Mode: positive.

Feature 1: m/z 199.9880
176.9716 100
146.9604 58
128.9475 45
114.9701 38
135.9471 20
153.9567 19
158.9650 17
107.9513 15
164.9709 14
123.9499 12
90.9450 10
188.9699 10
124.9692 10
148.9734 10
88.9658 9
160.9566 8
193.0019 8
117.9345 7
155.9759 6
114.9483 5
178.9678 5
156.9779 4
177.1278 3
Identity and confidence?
Likely inorganic or metal-containing ion. Confidence 0.80. Elutes at 10.8 min.

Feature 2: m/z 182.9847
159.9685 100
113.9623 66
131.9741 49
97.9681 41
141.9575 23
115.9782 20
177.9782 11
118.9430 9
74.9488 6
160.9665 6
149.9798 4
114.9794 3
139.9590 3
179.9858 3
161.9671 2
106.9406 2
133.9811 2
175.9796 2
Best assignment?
Likely inorganic or metal-containing ion. Confidence 0.80. Elutes at 10.9 min.

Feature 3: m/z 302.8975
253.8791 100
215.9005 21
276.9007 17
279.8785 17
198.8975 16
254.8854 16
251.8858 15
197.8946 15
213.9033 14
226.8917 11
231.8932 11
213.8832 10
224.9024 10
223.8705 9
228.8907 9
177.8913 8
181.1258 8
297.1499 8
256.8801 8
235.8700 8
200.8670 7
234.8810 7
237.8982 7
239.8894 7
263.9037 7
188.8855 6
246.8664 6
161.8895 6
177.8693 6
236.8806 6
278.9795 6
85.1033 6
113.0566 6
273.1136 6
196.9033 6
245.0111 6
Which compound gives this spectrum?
Likely inorganic or metal-containing ion. Confidence 0.65. Elutes at 10.8 min.

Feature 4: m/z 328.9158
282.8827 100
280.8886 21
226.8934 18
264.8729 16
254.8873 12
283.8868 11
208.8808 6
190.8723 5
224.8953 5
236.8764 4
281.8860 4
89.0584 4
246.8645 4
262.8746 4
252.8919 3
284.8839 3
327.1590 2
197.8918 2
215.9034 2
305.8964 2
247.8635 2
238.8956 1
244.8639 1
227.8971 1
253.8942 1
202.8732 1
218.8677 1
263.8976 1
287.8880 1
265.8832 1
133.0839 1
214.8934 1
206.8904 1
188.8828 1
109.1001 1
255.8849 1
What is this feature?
Likely inorganic or metal-containing ion. Confidence 0.80. Elutes at 10.8 min.

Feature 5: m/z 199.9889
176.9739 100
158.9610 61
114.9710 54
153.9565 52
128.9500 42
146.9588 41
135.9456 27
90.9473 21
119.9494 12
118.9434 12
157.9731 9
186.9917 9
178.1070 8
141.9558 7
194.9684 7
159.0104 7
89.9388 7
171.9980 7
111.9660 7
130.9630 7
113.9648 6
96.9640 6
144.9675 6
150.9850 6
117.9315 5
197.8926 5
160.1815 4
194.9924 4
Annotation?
Likely inorganic or metal-containing ion. Confidence 0.80. Elutes at 10.7 min.

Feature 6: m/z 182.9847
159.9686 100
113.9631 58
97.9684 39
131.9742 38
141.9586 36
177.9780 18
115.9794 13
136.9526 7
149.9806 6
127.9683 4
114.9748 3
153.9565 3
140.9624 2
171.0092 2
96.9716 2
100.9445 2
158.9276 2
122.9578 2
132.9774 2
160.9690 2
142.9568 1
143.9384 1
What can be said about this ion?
Likely inorganic or metal-containing ion. Confidence 0.80. Elutes at 10.7 min.

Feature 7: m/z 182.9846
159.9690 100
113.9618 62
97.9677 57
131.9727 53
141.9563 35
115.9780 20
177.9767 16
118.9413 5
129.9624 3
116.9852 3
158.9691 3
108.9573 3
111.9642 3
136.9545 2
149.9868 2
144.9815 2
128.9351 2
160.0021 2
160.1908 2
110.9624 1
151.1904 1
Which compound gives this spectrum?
Likely inorganic or metal-containing ion. Confidence 0.80. Elutes at 10.8 min.

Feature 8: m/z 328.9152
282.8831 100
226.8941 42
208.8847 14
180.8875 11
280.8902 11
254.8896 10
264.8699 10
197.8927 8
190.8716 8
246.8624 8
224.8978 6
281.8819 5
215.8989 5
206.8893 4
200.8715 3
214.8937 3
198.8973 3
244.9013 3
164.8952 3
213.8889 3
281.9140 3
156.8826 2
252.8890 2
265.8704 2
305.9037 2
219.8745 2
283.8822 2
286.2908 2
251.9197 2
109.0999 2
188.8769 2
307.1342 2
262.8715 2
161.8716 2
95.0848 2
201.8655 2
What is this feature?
Likely inorganic or metal-containing ion. Confidence 0.80. Elutes at 10.9 min.

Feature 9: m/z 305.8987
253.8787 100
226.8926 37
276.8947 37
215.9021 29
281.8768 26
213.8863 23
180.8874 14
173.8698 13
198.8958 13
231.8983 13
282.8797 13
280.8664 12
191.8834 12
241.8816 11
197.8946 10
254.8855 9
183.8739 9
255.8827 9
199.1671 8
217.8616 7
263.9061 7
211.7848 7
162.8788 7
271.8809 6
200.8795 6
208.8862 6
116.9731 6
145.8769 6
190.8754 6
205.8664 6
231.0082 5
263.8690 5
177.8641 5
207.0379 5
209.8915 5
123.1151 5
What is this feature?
Likely inorganic or metal-containing ion. Confidence 0.80. Elutes at 10.9 min.

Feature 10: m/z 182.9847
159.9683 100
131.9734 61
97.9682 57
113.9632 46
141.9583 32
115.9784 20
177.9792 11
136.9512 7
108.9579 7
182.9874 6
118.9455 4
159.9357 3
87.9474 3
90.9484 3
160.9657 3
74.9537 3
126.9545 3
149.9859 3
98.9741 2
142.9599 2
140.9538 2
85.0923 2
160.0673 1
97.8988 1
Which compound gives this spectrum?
Likely inorganic or metal-containing ion. Confidence 0.80. Elutes at 10.7 min.

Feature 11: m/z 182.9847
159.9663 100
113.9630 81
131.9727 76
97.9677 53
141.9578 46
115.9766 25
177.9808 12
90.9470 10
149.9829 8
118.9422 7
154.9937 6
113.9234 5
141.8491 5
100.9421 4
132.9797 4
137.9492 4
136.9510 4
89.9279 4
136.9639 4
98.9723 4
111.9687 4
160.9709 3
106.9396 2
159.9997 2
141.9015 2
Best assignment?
Likely inorganic or metal-containing ion. Confidence 0.80. Elutes at 10.8 min.

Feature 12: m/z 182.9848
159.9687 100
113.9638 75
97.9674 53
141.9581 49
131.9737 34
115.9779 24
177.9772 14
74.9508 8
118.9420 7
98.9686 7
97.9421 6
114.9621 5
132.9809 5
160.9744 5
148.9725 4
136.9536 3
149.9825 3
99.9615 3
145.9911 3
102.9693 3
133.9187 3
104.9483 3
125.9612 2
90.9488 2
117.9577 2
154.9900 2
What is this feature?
Likely inorganic or metal-containing ion. Confidence 0.80. Elutes at 10.8 min.

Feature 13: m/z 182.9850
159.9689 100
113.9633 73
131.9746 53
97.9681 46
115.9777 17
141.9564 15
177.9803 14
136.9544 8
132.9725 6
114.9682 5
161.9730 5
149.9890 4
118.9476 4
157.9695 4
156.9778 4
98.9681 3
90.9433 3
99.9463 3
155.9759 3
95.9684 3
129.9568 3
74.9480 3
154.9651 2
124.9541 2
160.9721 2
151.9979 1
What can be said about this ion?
Likely inorganic or metal-containing ion. Confidence 0.80. Elutes at 10.8 min.

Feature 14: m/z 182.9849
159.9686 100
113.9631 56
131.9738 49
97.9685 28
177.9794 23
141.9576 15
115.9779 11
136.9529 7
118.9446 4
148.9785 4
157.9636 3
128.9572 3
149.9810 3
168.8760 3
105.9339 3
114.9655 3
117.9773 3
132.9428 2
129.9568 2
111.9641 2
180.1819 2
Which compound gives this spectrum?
Likely inorganic or metal-containing ion. Confidence 0.80. Elutes at 10.7 min.

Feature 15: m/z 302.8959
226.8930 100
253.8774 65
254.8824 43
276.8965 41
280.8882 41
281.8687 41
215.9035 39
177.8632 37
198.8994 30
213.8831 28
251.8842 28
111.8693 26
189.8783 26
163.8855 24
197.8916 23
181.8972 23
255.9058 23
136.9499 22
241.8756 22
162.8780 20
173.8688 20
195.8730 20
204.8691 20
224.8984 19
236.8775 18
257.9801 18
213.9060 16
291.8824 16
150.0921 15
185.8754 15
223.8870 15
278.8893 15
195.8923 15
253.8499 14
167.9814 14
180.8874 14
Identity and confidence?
Likely inorganic or metal-containing ion. Confidence 0.65. Elutes at 10.7 min.

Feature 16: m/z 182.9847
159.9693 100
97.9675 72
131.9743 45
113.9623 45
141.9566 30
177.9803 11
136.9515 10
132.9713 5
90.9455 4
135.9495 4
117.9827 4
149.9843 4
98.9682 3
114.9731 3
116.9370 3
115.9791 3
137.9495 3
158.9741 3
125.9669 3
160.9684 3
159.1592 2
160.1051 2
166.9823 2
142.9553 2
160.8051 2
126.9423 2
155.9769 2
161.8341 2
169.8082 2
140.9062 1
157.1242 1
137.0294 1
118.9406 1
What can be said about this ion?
Likely inorganic or metal-containing ion. Confidence 0.80. Elutes at 10.8 min.

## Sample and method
Species: Homo sapiens
MS platform: maXis
Sample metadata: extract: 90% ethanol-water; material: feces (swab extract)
Data set: AMG Veg 500 09222016
Accession: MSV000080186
